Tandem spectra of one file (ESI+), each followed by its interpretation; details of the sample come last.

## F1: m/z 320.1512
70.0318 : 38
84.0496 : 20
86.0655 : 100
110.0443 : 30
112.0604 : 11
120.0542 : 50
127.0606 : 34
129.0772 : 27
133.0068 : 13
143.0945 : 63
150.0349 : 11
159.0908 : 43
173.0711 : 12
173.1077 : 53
By mass alone: 173.1077 C11H13N2+. Observed at 2.1 min.

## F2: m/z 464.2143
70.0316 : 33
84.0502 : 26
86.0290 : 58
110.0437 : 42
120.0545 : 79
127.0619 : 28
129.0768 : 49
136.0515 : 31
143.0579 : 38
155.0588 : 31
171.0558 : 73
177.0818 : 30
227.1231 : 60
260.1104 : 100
No annotation. Observed at 2.1 min.

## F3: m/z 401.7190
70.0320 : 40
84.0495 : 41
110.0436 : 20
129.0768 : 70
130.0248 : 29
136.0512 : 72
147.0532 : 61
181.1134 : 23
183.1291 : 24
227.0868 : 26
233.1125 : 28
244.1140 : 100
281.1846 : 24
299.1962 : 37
No annotation. Observed at 2.3 min.

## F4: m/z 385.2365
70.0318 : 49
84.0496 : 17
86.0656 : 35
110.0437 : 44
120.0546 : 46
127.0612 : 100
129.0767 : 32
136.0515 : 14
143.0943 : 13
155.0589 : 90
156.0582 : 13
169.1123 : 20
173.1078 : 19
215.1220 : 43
By mass alone: 173.1078 C11H13N2+. Observed at 2.5 min.

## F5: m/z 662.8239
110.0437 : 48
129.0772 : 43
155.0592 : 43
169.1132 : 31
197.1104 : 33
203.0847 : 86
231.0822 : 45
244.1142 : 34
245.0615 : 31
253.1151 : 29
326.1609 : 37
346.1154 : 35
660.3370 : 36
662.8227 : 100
No annotation. Observed at 2.6 min.

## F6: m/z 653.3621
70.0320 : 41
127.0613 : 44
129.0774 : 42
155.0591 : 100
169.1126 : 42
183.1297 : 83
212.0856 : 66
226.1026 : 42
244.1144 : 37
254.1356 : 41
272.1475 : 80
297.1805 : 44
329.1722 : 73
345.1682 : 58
Unknown. Observed at 2.7 min.

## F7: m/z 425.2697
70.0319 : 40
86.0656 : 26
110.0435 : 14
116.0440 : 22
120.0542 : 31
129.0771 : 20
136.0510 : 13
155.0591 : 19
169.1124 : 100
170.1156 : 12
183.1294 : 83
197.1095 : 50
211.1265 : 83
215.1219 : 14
No annotation. Observed at 2.8 min.

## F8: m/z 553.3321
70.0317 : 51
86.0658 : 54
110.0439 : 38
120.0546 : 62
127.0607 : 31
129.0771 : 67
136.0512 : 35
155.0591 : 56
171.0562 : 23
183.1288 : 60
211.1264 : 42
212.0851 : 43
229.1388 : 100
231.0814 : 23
No confident match or formula. Observed at 2.8 min.

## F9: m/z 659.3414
120.0545 : 15
141.0784 : 23
169.0761 : 40 = C11H9N2+
199.0894 : 24
217.1167 : 10
227.0864 : 47
229.1022 : 17
245.1117 : 10
247.1139 : 8 = C7H15N6O4+
316.1548 : 10
344.1725 : 100 = C17H22N5O3+
345.1755 : 20
491.2463 : 14 = C19H35N6O9+ loss of C13H12
659.3405 : 26 = C32H47N6O9+ precursor
Best ion formula, uncertain: C32H47N6O9+. The call may need more than this one scan. Confidence 0.62. Observed at 3.0 min.
Candidates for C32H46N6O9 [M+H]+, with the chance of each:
  CC(N)C(=O)N1CCCC1C(=O)NC(Cc1ccccc1)C(=O)N1CCCC1C(=O)NC(CCC(=O)O)C(=O)NC(C(=O)O)C(C)C (in silico): 13%
  other: 87%

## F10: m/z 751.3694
136.0513 : 20 = C6H6N3O+
166.0650 : 30 = C12H8N+
169.1126 : 28
197.1101 : 34
209.0745 : 17
233.1128 : 37 = C9H17N2O5+
261.1097 : 59 = C11H13N6O2+
263.1253 : 86 = C11H15N6O2+
326.1612 : 62
360.1836 : 31
461.2352 : 21 = C18H33N6O8+
489.2309 : 100 = C19H33N6O9+
490.2338 : 30
751.3681 : 77 = C38H51N6O10+ precursor
Best ion formula, uncertain: C38H51N6O10+. The call may need more than this one scan. Confidence 0.67. Observed at 3.0 min.
Candidates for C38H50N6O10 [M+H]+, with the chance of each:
  CC(C)C(NC(=O)C1CCCN1C(=O)C(N)Cc1ccc(O)cc1)C(=O)NC(CCC(=O)O)C(=O)N1CCCC1C(=O)NC(Cc1ccccc1)C(=O)O: 49%
  other: 51%

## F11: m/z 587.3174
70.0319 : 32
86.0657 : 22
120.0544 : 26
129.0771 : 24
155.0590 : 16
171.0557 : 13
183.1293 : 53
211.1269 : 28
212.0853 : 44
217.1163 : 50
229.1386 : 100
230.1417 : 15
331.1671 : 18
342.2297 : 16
Unassigned. Observed at 3.1 min.

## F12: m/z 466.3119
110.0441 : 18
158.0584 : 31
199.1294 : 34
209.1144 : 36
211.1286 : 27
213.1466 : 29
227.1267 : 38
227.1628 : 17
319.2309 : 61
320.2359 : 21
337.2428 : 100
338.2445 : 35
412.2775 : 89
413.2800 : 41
Losses from the precursor: 3 H2O to 412.2775. Observed at 3.8 min.

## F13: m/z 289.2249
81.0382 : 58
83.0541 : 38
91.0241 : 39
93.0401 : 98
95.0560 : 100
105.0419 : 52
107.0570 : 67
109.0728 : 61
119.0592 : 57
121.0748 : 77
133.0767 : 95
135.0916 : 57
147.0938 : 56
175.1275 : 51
Unknown. Observed at 3.9 min.

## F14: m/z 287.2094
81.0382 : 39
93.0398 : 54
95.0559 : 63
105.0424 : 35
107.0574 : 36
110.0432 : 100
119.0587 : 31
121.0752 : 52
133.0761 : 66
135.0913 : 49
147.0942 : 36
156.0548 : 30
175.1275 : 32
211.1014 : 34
By mass alone: 135.0913 C8H11N2+. Observed at 4.0 min.

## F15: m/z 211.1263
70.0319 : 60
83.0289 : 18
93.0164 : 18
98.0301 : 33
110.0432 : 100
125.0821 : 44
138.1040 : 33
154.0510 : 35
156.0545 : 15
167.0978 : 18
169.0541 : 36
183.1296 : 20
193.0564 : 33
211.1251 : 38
No annotation. Observed at 4.0 min.

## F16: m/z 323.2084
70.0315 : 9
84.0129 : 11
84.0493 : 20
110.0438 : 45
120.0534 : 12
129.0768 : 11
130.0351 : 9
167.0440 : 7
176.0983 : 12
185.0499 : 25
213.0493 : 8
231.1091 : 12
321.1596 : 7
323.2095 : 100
Unknown. Observed at 4.1 min.

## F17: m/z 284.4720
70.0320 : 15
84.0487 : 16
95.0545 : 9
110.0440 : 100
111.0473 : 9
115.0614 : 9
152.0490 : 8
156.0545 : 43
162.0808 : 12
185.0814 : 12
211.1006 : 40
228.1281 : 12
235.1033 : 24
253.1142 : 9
Not annotated. Observed at 4.2 min.

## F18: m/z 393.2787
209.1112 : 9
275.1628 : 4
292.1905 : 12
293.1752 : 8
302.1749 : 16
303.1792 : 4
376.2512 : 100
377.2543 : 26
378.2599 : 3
Losses from the precursor: NH3 to 376.2512. Formula candidates: C19H41N2O4S+ (34% of fragment height). Observed at 4.4 min.

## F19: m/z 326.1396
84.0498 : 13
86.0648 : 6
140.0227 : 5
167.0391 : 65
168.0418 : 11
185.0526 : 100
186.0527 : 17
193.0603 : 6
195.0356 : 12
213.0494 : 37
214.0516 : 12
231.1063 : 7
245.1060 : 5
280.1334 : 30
C19H20NO4+; most likely C19H19NO4 as [M+H]+. No structure assigned. Some main peaks are unassigned, so the spectrum may be mixed. Observed at 4.6 min.

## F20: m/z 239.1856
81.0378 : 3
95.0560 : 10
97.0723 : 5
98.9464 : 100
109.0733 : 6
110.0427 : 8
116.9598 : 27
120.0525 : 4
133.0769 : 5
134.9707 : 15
Reads as inorganic or metal-containing ion. Confidence 0.80. Observed at 4.7 min.

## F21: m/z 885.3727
91.0239 : 11
119.0593 : 100
377.0491 : 13 = C17H13O10+
571.1648 : 12 = C25H31O15+
649.2127 : 38 = C31H37O15+
650.2162 : 13
689.2437 : 44
690.2477 : 19
729.2789 : 11 = C30H49O20+ loss of C12H12
767.2927 : 69 = C40H47O15+ loss of C2H14O5
768.2958 : 31
807.3246 : 46 = C36H55O20+ loss of C6H6
808.3282 : 24
885.3726 : 88 = C42H61O20+ precursor
Best ion formula, uncertain: C42H61O20+. Another ion of the same compound would help confirm this. Confidence 0.64. Observed at 6.6 min.

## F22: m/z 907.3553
124.0612 : 1
515.1938 : 1 = C18H36NaO15+
907.3540 : 100 = C42H60NaO20+ precursor
Best ion formula, uncertain: C42H60NaO20+. This scan alone may not settle the call. Confidence 0.69. Observed at 6.7 min.

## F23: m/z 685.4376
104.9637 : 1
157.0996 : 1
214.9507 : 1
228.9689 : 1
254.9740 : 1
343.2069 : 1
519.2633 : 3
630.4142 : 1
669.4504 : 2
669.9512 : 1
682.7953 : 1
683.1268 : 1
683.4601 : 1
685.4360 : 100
Composition C42H63NaO4P+; not identified further. Another ion of the same compound would help confirm this. Observed at 7.0 min.

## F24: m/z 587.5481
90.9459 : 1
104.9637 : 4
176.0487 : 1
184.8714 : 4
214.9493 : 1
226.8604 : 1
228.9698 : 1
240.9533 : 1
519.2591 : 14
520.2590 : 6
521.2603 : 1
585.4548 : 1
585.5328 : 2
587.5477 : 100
Reads as inorganic or metal-containing ion. This scan alone may not settle the call. Confidence 0.78. Observed at 7.1 min.

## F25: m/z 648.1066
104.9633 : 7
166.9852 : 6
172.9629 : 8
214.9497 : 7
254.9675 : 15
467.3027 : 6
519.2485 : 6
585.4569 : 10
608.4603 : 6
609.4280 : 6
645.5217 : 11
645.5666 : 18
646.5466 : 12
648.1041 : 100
Reads as inorganic or metal-containing ion. Confidence 0.65. Observed at 8.1 min.

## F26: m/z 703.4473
162.0557 : 5
439.2036 : 19 = C26H32O4P+
495.2620 : 100 = C28H41NaO4P+
496.2593 : 7
551.3274 : 75
607.3912 : 47
608.4051 : 8
619.5270 : 9
663.4560 : 19 = C42H64O4P+ loss of HNaO
687.1345 : 6
701.4067 : 14
701.4700 : 15
701.8132 : 7
703.4443 : 5 = C42H65NaO5P+ precursor
Best ion formula, uncertain: C42H65NaO5P+. Confidence 0.87. Observed at 8.4 min.

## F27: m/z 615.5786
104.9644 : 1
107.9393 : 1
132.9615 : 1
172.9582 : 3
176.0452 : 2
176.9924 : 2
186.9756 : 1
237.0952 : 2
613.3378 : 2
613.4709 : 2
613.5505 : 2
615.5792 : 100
Reads as inorganic or metal-containing ion. This scan alone may not settle the call. Confidence 0.78. Observed at 8.9 min.

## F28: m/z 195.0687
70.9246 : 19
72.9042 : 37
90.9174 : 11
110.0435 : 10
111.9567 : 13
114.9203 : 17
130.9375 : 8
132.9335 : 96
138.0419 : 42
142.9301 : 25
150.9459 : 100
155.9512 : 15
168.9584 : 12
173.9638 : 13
Reads as inorganic or metal-containing ion. Confidence 0.80. Observed at 9.5 min.

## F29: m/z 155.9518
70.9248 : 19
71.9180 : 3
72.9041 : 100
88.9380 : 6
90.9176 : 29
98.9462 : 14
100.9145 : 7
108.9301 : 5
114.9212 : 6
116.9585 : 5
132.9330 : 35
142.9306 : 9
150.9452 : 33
Reads as inorganic or metal-containing ion. Confidence 0.80. Observed at 9.5 min.

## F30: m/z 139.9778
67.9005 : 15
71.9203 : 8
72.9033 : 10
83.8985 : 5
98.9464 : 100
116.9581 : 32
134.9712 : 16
Reads as inorganic or metal-containing ion. Confidence 0.80. Observed at 9.6 min.

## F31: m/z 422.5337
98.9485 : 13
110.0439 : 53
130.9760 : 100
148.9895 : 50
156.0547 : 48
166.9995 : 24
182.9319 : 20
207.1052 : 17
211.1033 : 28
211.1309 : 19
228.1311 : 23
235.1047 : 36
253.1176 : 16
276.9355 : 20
Reads as inorganic or metal-containing ion. This scan alone may not settle the call. Confidence 0.76. Observed at 10.0 min.

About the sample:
Organism or sample type: Paenibacillus
Mass spectrometer: impact HD
Sample: material: bacterial culture extract; time: 48 h; treatment: no additive; medium: Nutrient Broth
Study: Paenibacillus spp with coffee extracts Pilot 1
Tags: Paenibacillus, Coffee
